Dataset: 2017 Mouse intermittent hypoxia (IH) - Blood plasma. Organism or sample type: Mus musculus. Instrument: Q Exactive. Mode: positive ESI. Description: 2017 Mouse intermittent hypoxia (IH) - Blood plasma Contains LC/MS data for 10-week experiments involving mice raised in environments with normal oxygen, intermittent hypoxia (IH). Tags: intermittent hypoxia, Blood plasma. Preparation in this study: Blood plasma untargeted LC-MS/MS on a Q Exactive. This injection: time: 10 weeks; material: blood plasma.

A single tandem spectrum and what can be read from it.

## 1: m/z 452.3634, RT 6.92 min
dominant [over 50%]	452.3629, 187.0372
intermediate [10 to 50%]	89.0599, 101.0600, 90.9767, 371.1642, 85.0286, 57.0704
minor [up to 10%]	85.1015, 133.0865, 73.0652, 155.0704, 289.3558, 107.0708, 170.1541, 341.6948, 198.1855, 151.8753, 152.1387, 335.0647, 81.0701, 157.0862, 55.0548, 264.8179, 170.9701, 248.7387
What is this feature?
By mass alone: 157.0862 C8H13O3+, 155.0704 C8H11O3+, 133.0865 C6H13O3+, 107.0708 C4H11O3+, 101.0600 C5H9O2+, 89.0599 C4H9O2+, 85.1015 C6H13+, 85.0286 C4H5O2+, 81.0701 C6H9+, 73.0652 C4H9O+, 57.0704 C4H9+, 55.0548 C4H7+. Commonly read as 133.0865 (polyethylene glycol unit), 89.0599 (polyethylene glycol unit), though other structures fit. Formula: undetermined. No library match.
